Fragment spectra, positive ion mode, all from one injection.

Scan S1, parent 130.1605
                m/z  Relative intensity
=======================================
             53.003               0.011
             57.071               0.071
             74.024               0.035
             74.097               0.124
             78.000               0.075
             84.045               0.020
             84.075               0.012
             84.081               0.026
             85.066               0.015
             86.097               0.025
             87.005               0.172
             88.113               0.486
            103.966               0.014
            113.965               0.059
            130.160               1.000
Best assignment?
Best ion formula, uncertain: C8H20N+. Likely class: Organonitrogen compounds. This scan alone may not settle the call. Estimated probability 0.88. Retention time: 397 s.
Assigned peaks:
  57.071 = C4H9+
  74.097 = C4H12N+
  86.097 = C5H12N+
  88.113 = C5H14N+
  130.160 = C8H20N+ precursor

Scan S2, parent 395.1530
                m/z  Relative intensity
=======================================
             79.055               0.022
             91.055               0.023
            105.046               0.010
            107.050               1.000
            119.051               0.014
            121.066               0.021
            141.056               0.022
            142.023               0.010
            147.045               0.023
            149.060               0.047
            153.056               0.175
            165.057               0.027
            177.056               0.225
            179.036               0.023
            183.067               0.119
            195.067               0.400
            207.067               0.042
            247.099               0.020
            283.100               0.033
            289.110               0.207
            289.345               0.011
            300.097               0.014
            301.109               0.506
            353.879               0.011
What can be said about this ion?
Best ion formula, uncertain: C23H23O6+. This scan alone may not settle the call. Estimated probability 0.72. Retention time: 397 s.
Assigned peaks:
  107.050 = C7H7O+
  149.060 = C9H9O2+
  153.056 = C8H9O3+
  177.056 = C10H9O3+
  183.067 = C9H11O4+
  195.067 = C10H11O4+
  207.067 = C11H11O4+
  289.110 = C16H17O5+
  301.109 = C17H17O5+

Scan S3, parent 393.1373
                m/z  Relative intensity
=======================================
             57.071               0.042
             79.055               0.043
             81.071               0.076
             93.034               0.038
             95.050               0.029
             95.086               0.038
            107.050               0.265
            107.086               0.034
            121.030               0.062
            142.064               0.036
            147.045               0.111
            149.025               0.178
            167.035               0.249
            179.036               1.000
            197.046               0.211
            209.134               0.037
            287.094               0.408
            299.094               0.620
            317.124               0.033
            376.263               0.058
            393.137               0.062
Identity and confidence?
Ion C23H21O6+, likely [M+H]+ of C23H20O6; structure open. This scan alone may not settle the call. Estimated probability 0.83. Retention time: 398 s.
Assigned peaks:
  57.071 = C4H9+
  79.055 = C6H7+
  81.071 = C6H9+
  107.050 = C7H7O+
  121.030 = C7H5O2+
  147.045 = C9H7O2+
  149.025 = C8H5O3+
  167.035 = C8H7O4+
  179.036 = C9H7O4+
  197.046 = C9H9O5+
  287.094 = C16H15O5+
  299.094 = C17H15O5+
  393.137 = C23H21O6+ precursor
Ranked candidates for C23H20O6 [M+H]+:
  COc1cc(O)c(Cc2ccccc2O)c(O)c1C(=O)C=Cc1ccc(O)cc1 (12%)
  not listed (88%)

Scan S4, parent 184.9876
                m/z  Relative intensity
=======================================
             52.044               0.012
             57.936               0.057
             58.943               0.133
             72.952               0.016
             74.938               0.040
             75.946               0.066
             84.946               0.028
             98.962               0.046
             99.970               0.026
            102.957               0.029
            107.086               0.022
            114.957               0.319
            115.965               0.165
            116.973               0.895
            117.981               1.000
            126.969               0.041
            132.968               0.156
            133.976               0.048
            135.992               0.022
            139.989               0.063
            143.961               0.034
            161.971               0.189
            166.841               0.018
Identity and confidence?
Likely inorganic or metal-containing ion. Estimated probability 0.80. Retention time: 398 s.

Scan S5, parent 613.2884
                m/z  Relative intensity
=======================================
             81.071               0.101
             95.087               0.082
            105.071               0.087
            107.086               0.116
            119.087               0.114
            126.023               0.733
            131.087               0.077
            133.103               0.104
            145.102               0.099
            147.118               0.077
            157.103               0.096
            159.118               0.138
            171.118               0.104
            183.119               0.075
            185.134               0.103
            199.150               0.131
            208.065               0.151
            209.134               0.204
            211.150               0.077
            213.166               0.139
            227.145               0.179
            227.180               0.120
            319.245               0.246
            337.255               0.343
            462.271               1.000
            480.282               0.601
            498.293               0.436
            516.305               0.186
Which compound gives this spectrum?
Tentatively 3-Sulfocholyltaurine, CC(CCC(=O)NCCS(=O)(=O)O)C1CCC2C3C(O)CC4CC(OS(=O)(=O)O)CCC4(C)C3CC(O)C12C or a related isomer (C26H45NO10S2, [M+NH4]+). Likely class: Steroids and steroid derivatives. Estimated probability 0.52. Retention time: 401 s.
Assigned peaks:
  81.071 = C6H9+
  95.087 = C7H11+
  105.071 = C8H9+
  107.086 = C8H11+
  119.087 = C9H11+
  126.023 = C2H8NO3S+
  131.087 = C10H11+
  133.103 = C10H13+
  145.102 = C11H13+
  147.118 = C11H15+
  157.103 = C12H13+
  159.118 = C12H15+
  171.118 = C13H15+
  208.065 = C7H14NO4S+
  227.180 = C17H23+
  498.293 = C23H48NO6S2+
Ranked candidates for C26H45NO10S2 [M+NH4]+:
  3-Sulfocholyltaurine, CC(CCC(=O)NCCS(=O)(=O)O)C1CCC2C3C(O)CC4CC(OS(=O)(=O)O)CCC4(C)C3CC(O)C12C (26%)
  CC(CCC(=O)NCCS(=O)(=O)O)C1CCC2C3C(OS(=O)(=O)O)CC4CC(O)CCC4(C)C3CC(O)C12C (16%)
  not listed (58%)

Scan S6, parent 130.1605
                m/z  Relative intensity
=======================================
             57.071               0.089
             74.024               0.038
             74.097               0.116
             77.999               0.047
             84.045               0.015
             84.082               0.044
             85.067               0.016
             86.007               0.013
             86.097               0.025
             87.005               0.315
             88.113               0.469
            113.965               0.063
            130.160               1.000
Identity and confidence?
Best ion formula, uncertain: C8H20N+. This scan alone may not settle the call. Estimated probability 0.79. Retention time: 401 s.
Assigned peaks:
  57.071 = C4H9+
  74.097 = C4H12N+
  86.097 = C5H12N+
  88.113 = C5H14N+
  130.160 = C8H20N+ precursor

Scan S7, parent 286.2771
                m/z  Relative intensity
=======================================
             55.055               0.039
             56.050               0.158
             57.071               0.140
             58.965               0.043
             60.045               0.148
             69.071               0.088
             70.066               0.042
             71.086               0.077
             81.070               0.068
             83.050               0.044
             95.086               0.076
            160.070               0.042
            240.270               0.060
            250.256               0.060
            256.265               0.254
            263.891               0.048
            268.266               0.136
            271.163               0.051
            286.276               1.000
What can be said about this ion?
Ion C17H36NO2+, likely [M+H]+ of C17H35NO2; structure open. This scan alone may not settle the call. Estimated probability 0.74. Retention time: 401 s.
Assigned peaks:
  55.055 = C4H7+
  56.050 = C3H6N+
  57.071 = C4H9+
  60.045 = C2H6NO+
  69.071 = C5H9+
  70.066 = C4H8N+
  71.086 = C5H11+
  81.070 = C6H9+
  83.050 = C5H7O+
  95.086 = C7H11+
  240.270 = C16H34N+
  250.256 = C17H32N+
  256.265 = C16H34NO+
  268.266 = C17H34NO+
  286.276 = C17H36NO2+ precursor

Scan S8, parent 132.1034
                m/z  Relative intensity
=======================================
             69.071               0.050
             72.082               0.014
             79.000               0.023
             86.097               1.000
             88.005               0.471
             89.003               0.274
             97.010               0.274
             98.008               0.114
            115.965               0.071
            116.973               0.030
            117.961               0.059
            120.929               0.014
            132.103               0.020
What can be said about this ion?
Best ion formula, uncertain: C6H14NO2+. This scan alone may not settle the call. Much of the strong signal is not assigned to this ion. Retention time: 401 s.

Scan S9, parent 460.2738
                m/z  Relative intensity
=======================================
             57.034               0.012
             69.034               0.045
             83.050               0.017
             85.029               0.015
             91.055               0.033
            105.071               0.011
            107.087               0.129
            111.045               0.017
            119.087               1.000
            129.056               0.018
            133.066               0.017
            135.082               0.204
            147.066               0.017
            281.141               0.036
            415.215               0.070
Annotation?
Best ion formula, uncertain: C26H38NO6+. This scan alone may not settle the call. Estimated probability 0.63. Retention time: 402 s.
Assigned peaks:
  69.034 = C4H5O+
  107.087 = C8H11+
  119.087 = C9H11+
  135.082 = C9H11O+
  415.215 = C24H31O6+

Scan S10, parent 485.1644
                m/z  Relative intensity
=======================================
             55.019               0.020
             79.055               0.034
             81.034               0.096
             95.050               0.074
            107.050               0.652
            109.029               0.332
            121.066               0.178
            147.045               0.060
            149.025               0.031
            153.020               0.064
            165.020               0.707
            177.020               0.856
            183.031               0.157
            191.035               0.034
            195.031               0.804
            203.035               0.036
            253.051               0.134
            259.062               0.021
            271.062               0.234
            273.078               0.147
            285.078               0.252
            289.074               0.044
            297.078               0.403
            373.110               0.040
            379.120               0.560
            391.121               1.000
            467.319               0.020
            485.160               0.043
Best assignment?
Ion C29H25O7+, likely [M+H]+ of C29H24O7; structure open. This scan alone may not settle the call. Estimated probability 0.88. Retention time: 403 s.
Assigned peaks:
  81.034 = C5H5O+
  95.050 = C6H7O+
  107.050 = C7H7O+
  109.029 = C6H5O2+
  121.066 = C8H9O+
  147.045 = C9H7O2+
  153.020 = C7H5O4+
  165.020 = C8H5O4+
  177.020 = C9H5O4+
  183.031 = C8H7O5+
  195.031 = C9H7O5+
  253.051 = C15H9O4+
  271.062 = C15H11O5+
  273.078 = C15H13O5+
  285.078 = C16H13O5+
  289.074 = C15H13O6+
  297.078 = C17H13O5+
  373.110 = C23H17O5+
  379.120 = C22H19O6+
  391.121 = C23H19O6+
  485.160 = C29H25O7+ precursor

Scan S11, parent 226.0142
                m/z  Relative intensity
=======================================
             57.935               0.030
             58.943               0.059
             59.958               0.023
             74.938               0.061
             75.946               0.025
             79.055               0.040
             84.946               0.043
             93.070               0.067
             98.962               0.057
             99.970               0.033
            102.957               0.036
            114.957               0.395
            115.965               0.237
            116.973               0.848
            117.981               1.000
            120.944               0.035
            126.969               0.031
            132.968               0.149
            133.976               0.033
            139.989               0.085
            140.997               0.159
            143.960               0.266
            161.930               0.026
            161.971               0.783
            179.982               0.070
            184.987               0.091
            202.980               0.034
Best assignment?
Likely inorganic or metal-containing ion. Estimated probability 0.80. Retention time: 404 s.

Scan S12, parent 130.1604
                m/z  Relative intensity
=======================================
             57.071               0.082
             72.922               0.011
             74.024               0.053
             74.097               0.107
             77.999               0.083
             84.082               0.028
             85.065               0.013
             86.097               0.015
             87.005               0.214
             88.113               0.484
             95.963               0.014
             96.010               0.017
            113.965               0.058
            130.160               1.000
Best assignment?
The ion is C8H20N+. Likely class: Organonitrogen compounds. This scan alone may not settle the call. Estimated probability 0.92. Retention time: 405 s.
Assigned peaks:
  57.071 = C4H9+
  74.097 = C4H12N+
  88.113 = C5H14N+
  130.160 = C8H20N+ precursor

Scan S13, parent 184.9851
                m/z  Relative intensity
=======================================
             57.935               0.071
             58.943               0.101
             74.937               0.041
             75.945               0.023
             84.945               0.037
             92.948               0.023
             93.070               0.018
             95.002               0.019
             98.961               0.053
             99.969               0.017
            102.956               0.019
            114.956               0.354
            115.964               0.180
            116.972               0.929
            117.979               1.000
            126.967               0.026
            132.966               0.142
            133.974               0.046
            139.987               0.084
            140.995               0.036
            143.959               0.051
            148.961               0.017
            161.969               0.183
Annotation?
Likely inorganic or metal-containing ion. Estimated probability 0.80. Retention time: 406 s.

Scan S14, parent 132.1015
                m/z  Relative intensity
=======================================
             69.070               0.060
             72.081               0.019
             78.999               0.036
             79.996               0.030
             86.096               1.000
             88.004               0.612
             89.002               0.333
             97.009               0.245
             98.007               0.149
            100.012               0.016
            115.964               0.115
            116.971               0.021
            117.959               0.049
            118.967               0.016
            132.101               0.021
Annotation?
Ion C6H14NO2+, likely [M+H]+ of C6H13NO2; structure open. Much of the strong signal is not assigned to this ion. Retention time: 408 s.

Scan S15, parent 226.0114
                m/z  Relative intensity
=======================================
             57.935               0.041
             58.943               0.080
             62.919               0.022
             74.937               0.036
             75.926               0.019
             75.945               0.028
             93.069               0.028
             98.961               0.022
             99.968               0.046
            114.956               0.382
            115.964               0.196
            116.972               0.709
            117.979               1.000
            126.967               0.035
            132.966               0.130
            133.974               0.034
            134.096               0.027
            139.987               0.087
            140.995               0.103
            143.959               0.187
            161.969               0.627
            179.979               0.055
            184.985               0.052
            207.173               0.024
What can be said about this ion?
Likely inorganic or metal-containing ion. Estimated probability 0.80. Retention time: 408 s.

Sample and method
Source: Mus musculus
Instrument: Q Exactive
Study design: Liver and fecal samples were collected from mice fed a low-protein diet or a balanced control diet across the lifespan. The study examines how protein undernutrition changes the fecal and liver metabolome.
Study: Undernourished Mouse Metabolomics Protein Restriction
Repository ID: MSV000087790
